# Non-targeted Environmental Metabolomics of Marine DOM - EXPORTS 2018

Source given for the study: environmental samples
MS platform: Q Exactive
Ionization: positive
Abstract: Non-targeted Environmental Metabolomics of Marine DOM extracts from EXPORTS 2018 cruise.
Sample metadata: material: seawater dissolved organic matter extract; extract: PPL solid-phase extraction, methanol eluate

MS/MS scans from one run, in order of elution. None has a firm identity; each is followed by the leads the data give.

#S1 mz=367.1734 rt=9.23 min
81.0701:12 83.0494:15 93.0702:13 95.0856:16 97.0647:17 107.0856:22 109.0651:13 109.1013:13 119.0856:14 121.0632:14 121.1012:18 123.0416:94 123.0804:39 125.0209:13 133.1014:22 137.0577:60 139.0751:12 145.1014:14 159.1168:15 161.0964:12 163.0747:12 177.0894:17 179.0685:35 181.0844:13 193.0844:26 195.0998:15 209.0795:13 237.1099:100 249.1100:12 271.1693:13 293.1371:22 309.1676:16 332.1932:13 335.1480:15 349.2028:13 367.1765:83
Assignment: Neutral losses: CH4O to 335.1480. Small ions: 159.1168 C12H15+, 145.1014 C11H13+, 133.1014 C10H13+, 123.0804 C8H11O+, 121.1012 C9H13+, 119.0856 C9H11+, 109.1013 C8H13+, 109.0651 C7H9O+, 107.0856 C8H11+, 97.0647 C6H9O+, 95.0856 C7H11+, 93.0702 C7H9+, 83.0494 C5H7O+, 81.0701 C6H9+. Formula candidates: C17H28NaO7+, score 0.08. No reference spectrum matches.

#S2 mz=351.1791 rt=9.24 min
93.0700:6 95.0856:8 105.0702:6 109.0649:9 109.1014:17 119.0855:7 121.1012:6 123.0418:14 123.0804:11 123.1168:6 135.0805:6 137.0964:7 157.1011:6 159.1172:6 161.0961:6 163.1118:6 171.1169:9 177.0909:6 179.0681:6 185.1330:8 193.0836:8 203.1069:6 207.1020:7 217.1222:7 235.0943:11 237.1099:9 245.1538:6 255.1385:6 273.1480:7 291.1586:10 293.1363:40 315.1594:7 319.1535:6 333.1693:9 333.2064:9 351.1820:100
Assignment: Neutral losses: H2O to 333.1693, CH4O to 319.1535, C2H4O2 to 291.1586, C6H12O6 to 171.1169. Small ions: 171.1169 C13H15+, 163.1118 C11H15O+, 159.1172 C12H15+, 157.1011 C12H13+, 137.0964 C9H13O+, 135.0805 C9H11O+, 123.1168 C9H15+, 123.0804 C8H11O+, 121.1012 C9H13+, 119.0855 C9H11+, 109.1014 C8H13+, 109.0649 C7H9O+, 105.0702 C8H9+, 95.0856 C7H11+, 93.0700 C7H9+. Formula: undetermined. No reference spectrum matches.

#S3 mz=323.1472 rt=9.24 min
81.0700:2[C6H9+] 95.0857:3[C7H11+] 97.0649:2[C6H9O+] 107.0856:3[C8H11+] 109.0650:3[C7H9O+] 109.1014:3[C8H13+] 121.0635:2 121.1013:5[C9H13+] 123.0418:4[C5H8NaO2+] 123.0804:5[C8H11O+] 127.1231:4 133.1010:3[C10H13+] 137.0585:3 137.0959:2[C9H13O+] 145.1013:3[C11H13+] 159.1177:2[C12H15+] 161.0965:3[C11H13O+] 173.1331:3[C13H17+] 175.1113:2[C12H15O+] 177.0892:4[C9H14NaO2+] 179.1070:2[C11H15O2+] 185.1325:3[C14H17+] 193.0848:5 203.1426:2[C14H19O+] 209.0785:5[C9H14NaO4+] 231.1379:3[C15H19O2+] 235.1311:9[C12H20NaO3+] 245.1537:3 259.1703:4 263.1648:3 265.1051:15[C12H18NaO5+] 291.1605:3 305.1762:4 306.1780:4 306.2544:4 323.1475:100[C15H24NaO6+ (precursor)]
Assignment: Ion C15H24NaO6+, likely [M+Na]+ of C15H24O6; structure open. A better scan would help confirm this. (p = 0.86)

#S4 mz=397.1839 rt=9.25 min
95.0857:9[C7H11+] 97.0649:17[C6H9O+] 99.0441:8[C5H7O2+] 107.0855:12[C8H11+] 109.0649:10[C7H9O+] 113.0598:9[C6H9O2+] 119.0855:10[C9H11+] 121.0634:13[C6H10NaO+] 123.0416:54[C5H8NaO2+] 123.0802:13[C8H11O+] 133.1015:9[C10H13+] 135.0800:9[C9H11O+] 137.0574:22[C6H10NaO2+] 145.1014:9[C11H13+] 153.0913:8[C9H13O2+] 159.1168:11[C12H15+] 163.0742:8 163.1116:8[C11H15O+] 173.0959:9[C12H13O+] 177.0898:13 179.0687:13[C8H12NaO3+] 193.0842:21[C9H14NaO3+] 195.0809:10[C14H11O+] 195.0989:11[C9H16NaO3+] 196.1702:28 207.0998:14[C10H16NaO3+] 209.0786:100[C9H14NaO4+] 213.1961:10 217.1220:7[C14H17O2+] 237.1098:40[C11H18NaO4+] 251.0896:8[C11H16NaO5+] 267.1205:19[C12H20NaO5+] 323.1488:8[C17H23O6+] 356.1920:10 379.1877:9 379.3145:18
Assignment: Ion C18H30NaO8+, likely [M+Na]+ of C18H30O8; structure open. (p = 0.83)

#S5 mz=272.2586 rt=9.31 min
85.0650:2 95.0855:4[C7H11+] 97.0650:1 100.0757:56[C5H10NO+] 104.0707:3[C4H10NO2+] 107.0856:4[C8H11+] 109.1011:7[C8H13+] 111.0442:5 111.0805:2 113.0602:3[C6H9O2+] 121.1013:4[C9H13+] 123.0807:2 123.1170:2[C9H15+] 125.0965:1 135.1166:2[C10H15+] 137.0965:2 151.1122:2 159.1172:2 161.1327:3 163.1487:2 167.1067:5 177.1644:3[C13H21+] 179.1430:3 191.1069:2 191.1795:9[C14H23+] 195.1380:7 209.1172:2 211.2059:2[C14H27O+] 213.1852:3[C13H25O2+] 219.1741:7 237.1851:23 254.2483:15[C16H32NO+] 255.1236:2 255.1601:4 255.1959:6 272.2591:100[C16H34NO2+ (precursor)]
Assignment: Ion C16H34NO2+, likely [M+H]+ of C16H33NO2; structure open. (p = 0.83)

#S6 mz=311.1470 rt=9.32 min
81.0700:9[C6H9+] 93.0700:9[C7H9+] 95.0857:14[C7H11+] 97.0648:24[C6H9O+] 98.9842:13 99.0441:14[C5H7O2+] 107.0855:14[C8H11+] 109.0649:9[C7H9O+] 109.1012:16[C8H13+] 111.0805:12[C7H11O+] 119.0858:11[C9H11+] 121.0630:11[C6H10NaO+] 121.1014:12[C9H13+] 123.0418:76[C5H8NaO2+] 123.0806:31[C8H11O+] 123.1168:10[C9H15+] 125.0212:13[C4H6NaO3+] 133.1011:10[C10H13+] 137.0571:21[C6H10NaO2+] 137.0961:11[C9H13O+] 149.0963:9[C10H13O+] 153.0912:9[C9H13O2+] 173.1324:9[C13H17+] 177.0901:10[C11H13O2+] 179.0687:20[C8H12NaO3+] 181.0842:37[C8H14NaO3+] 191.1069:11[C12H15O2+] 193.0834:19[C9H14NaO3+] 195.1000:12[C9H16NaO3+] 209.1167:51[C12H17O3+] 227.1068:25 237.1105:100[C11H18NaO4+] 253.1044:11[C11H18NaO5+] 275.2011:10 293.1526:9 311.1479:76[C14H24NaO6+ (precursor)]
Assignment: Best ion formula, uncertain: C14H24NaO6+. (p = 0.61)

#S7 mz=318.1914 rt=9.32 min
81.0702:12[C6H9+] 83.0858:6[C6H11+] 85.0650:6[C5H9O+] 91.0543:8[C7H7+] 93.0699:6[C7H9+] 95.0493:7[C6H7O+] 95.0856:27[C7H11+] 97.0649:44[C6H9O+] 99.0442:28[C5H7O2+] 99.0807:5[C6H11O+] 101.0599:37[C5H9O2+] 107.0855:6[C8H11+] 109.0649:20[C7H9O+] 109.1013:21[C8H13+] 111.0443:8[C6H7O2+] 111.0805:11[C7H11O+] 113.0597:77[C6H9O2+] 115.0755:15[C6H11O2+] 121.1013:8[C9H13+] 123.0805:18[C8H11O+] 127.0754:5[C7H11O2+] 136.1119:8 137.0962:17[C9H13O+] 139.0753:5[C8H11O2+] 147.0806:7[C10H11O+] 155.1067:14[C9H15O2+] 157.0862:10[C8H13O3+] 165.0912:9[C10H13O2+] 169.0862:24[C9H13O3+] 183.1021:9[C10H15O3+] 183.1745:100[C12H23O+] 207.1023:6[C12H15O3+] 225.1114:10[C12H17O4+] 255.1375:7 283.1682:5 301.1792:8
Assignment: Ion C15H28NO6+, likely [M+NH4]+ of C15H24O6; structure open. (p = 0.84)

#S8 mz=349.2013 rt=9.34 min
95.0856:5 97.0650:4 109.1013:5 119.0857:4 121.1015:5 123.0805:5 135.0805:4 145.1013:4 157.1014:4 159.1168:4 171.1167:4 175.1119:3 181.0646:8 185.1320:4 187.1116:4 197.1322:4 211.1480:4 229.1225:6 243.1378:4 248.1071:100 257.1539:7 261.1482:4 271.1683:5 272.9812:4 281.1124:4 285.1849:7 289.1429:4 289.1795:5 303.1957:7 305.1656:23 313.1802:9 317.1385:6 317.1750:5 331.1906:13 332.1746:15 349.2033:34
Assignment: Ion C20H29O5+, likely [M+H]+ of C20H28O5; structure open. Much of the strong signal is not assigned to this ion.

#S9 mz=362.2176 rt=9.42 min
79.0544:7[C6H7+] 81.0702:10[C6H9+] 83.0492:9[C5H7O+] 83.0857:6[C6H11+] 85.0650:21[C5H9O+] 90.9767:6 91.0543:7[C7H7+] 93.0699:13[C7H9+] 95.0492:15[C6H7O+] 95.0857:18[C7H11+] 97.0649:82[C6H9O+] 99.0441:100[C5H7O2+] 99.0805:6[C6H11O+] 101.0598:36[C5H9O2+] 107.0855:9[C8H11+] 109.0650:10[C7H9O+] 109.1011:11[C8H13+] 111.0805:31[C7H11O+] 113.0597:47[C6H9O2+] 115.0753:14[C6H11O2+] 119.0855:6[C9H11+] 121.1012:10[C9H13+] 123.0806:27[C8H11O+] 125.0595:6[C7H9O2+] 125.0962:10[C8H13O+] 131.0705:12[C6H11O3+] 137.0961:7[C9H13O+] 141.0911:8[C8H13O2+] 153.0912:7[C9H13O2+] 157.0863:13[C8H13O3+] 285.1478:6 299.1630:8 321.1452:6 327.1582:8 327.1951:7 345.1689:12
Assignment: Ion C17H32NO7+, likely [M+NH4]+ of C17H28O7; structure open. (p = 0.76)

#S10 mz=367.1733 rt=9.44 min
81.0702:5[C6H9+] 93.0699:6[C7H9+] 95.0857:7[C7H11+] 97.0649:10[C6H9O+] 107.0856:7[C8H11+] 109.0647:9[C7H9O+] 109.1014:8[C8H13+] 119.0856:9[C9H11+] 121.0624:27[C6H10NaO+] 121.1015:6[C9H13+] 123.0417:100[C5H8NaO2+] 123.0804:16[C8H11O+] 137.0576:53[C6H10NaO2+] 137.0961:6[C9H13O+] 145.1013:6[C11H13+] 149.0962:5[C10H13O+] 153.0533:7[C6H10NaO3+] 159.1169:6[C12H15+] 161.1327:6[C12H17+] 163.0738:6[C8H12NaO2+] 164.0806:11 165.0525:8[C7H10NaO3+] 177.0897:6[C9H14NaO2+] 179.0681:24[C8H12NaO3+] 181.0842:7[C8H14NaO3+] 193.0839:11[C9H14NaO3+] 195.0999:6[C9H16NaO3+] 209.0790:5[C9H14NaO4+] 237.1097:71[C11H18NaO4+] 249.1091:5[C12H18NaO4+] 270.0713:7 293.1360:13[C14H22NaO5+] 317.1747:6 332.1936:10 349.2008:6 367.1768:20[C17H28NaO7+ (precursor)]
Assignment: Ion C17H28NaO7+, likely [M+Na]+ of C17H28O7; structure open. (p = 0.80)

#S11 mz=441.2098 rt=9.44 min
81.0702:8[C6H9+] 93.0697:8[C7H9+] 95.0857:8[C7H11+] 97.0650:12[C6H9O+] 99.0445:7[C5H7O2+] 101.0598:15[C5H9O2+] 109.0648:6[C7H9O+] 109.1014:9[C8H13+] 111.0435:6[C6H7O2+] 111.0802:7[C7H11O+] 121.0627:19[C6H10NaO+] 123.0417:100[C5H8NaO2+] 123.0803:10[C8H11O+] 133.1014:7[C10H13+] 135.1171:6[C10H15+] 137.0576:41[C6H10NaO2+] 145.1015:7[C11H13+] 149.0965:6[C10H13O+] 165.0521:6[C7H10NaO3+] 171.1174:6[C13H15+] 177.0890:10[C9H14NaO2+] 179.0677:23[C8H12NaO3+] 181.0839:13[C8H14NaO3+] 185.0970:6[C13H13O+] 193.0838:17[C9H14NaO3+] 193.1200:6[C10H18NaO2+] 195.0996:9[C9H16NaO3+] 197.0794:20[C8H14NaO4+] 207.1003:7[C10H16NaO3+] 209.0786:7[C9H14NaO4+] 223.0940:10[C10H16NaO4+] 235.1300:7[C12H20NaO3+] 237.1102:34[C11H18NaO4+] 251.1251:24[C12H20NaO4+] 311.1485:24[C16H23O6+] 423.2195:10
Assignment: Ion C20H34NaO9+, likely [M+Na]+ of C20H34O9; structure open. (p = 0.83)

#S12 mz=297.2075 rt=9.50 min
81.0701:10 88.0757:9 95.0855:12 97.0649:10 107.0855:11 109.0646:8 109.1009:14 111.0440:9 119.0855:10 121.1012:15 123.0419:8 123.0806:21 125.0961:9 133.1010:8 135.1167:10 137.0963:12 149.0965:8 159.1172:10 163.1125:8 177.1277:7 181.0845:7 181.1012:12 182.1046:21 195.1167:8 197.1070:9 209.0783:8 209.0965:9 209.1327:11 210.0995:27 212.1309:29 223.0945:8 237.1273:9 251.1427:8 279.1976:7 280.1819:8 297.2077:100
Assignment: Neutral losses: NH3 to 280.1819, H2O to 279.1976. Small ions: 149.0965 C10H13O+, 137.0963 C9H13O+, 135.1167 C10H15+, 133.1010 C10H13+, 125.0961 C8H13O+, 123.0806 C8H11O+, 121.1012 C9H13+, 119.0855 C9H11+, 111.0440 C6H7O2+, 109.1009 C8H13+, 109.0646 C7H9O+, 107.0855 C8H11+, 97.0649 C6H9O+, 95.0855 C7H11+, 88.0757 C4H10NO+, 81.0701 C6H9+. Formula: undetermined. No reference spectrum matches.

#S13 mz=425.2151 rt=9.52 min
93.0697:10[C7H9+] 95.0856:9[C7H11+] 97.0648:15[C6H9O+] 99.0442:11[C5H7O2+] 107.0857:14[C8H11+] 109.0649:8[C7H9O+] 113.0595:8[C6H9O2+] 119.0858:11[C9H11+] 121.0624:11[C6H10NaO+] 121.1012:13[C9H13+] 123.0418:100[C5H8NaO2+] 123.0807:22[C8H11O+] 125.0600:8[C7H9O2+] 133.1017:11[C10H13+] 135.0802:8[C9H11O+] 137.0574:38[C6H10NaO2+] 147.1173:9[C11H15+] 161.0959:9[C11H13O+] 163.0741:12[C8H12NaO2+] 165.0522:10[C7H10NaO3+] 173.0948:8[C10H14NaO+] 177.0888:29[C9H14NaO2+] 179.0687:31[C8H12NaO3+] 179.1053:17[C9H16NaO2+] 181.0840:29[C8H14NaO3+] 193.0836:19[C9H14NaO3+] 195.0994:24[C9H16NaO3+] 197.0790:13[C8H14NaO4+] 221.1145:13[C11H18NaO3+] 235.1303:11[C12H20NaO3+] 237.1099:86[C11H18NaO4+] 238.2169:9 251.1249:8[C12H20NaO4+] 267.1203:9[C12H20NaO5+] 277.1402:11 295.1510:24[C14H24NaO5+]
Assignment: Ion C20H34NaO8+, likely [M+Na]+ of C20H34O8; structure open. (p = 0.85)

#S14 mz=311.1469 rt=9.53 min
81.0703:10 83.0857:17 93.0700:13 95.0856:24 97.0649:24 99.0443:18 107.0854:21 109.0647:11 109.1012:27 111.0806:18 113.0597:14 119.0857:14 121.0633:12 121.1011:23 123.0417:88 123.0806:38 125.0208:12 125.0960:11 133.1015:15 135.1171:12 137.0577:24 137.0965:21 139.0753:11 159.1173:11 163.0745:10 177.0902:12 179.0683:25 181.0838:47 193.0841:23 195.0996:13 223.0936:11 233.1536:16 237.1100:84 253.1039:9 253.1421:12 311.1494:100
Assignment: Small ions: 159.1173 C12H15+, 137.0965 C9H13O+, 135.1171 C10H15+, 133.1015 C10H13+, 125.0960 C8H13O+, 123.0806 C8H11O+, 121.1011 C9H13+, 119.0857 C9H11+, 113.0597 C6H9O2+, 111.0806 C7H11O+, 109.1012 C8H13+, 109.0647 C7H9O+, 107.0854 C8H11+, 99.0443 C5H7O2+, 97.0649 C6H9O+, 95.0856 C7H11+, 93.0700 C7H9+, 83.0857 C6H11+, 81.0703 C6H9+. Formula candidates: C14H24NaO6+, score 0.11. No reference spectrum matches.

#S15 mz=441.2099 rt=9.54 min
81.0701:6[C6H9+] 93.0697:7[C7H9+] 95.0857:10[C7H11+] 97.0650:10[C6H9O+] 99.0443:9[C5H7O2+] 107.0853:8[C8H11+] 109.0646:10[C7H9O+] 109.1014:7[C8H13+] 119.0859:6[C9H11+] 121.0627:28[C6H10NaO+] 121.1011:10[C9H13+] 123.0417:100[C5H8NaO2+] 123.0804:13[C8H11O+] 137.0575:38[C6H10NaO2+] 139.0748:7[C8H11O2+] 147.0811:7[C10H11O+] 151.0740:6[C7H12NaO2+] 164.0808:7 165.0531:7[C7H10NaO3+] 171.1161:6[C13H15+] 177.0893:11[C9H14NaO2+] 179.0683:16[C8H12NaO3+] 179.1049:7[C9H16NaO2+] 181.0842:21[C8H14NaO3+] 193.0844:16[C9H14NaO3+] 195.0996:12[C9H16NaO3+] 197.0785:25[C8H14NaO4+] 197.0953:6[C14H13O+] 207.1004:6 211.0952:6[C9H16NaO4+] 221.1149:6[C11H18NaO3+] 235.1312:8[C12H20NaO3+] 237.1101:34[C11H18NaO4+] 251.1252:29[C12H20NaO4+] 253.1033:8 311.1473:26[C14H24NaO6+]
Assignment: Ion C20H34NaO9+, likely [M+Na]+ of C20H34O9; structure open. (p = 0.79)
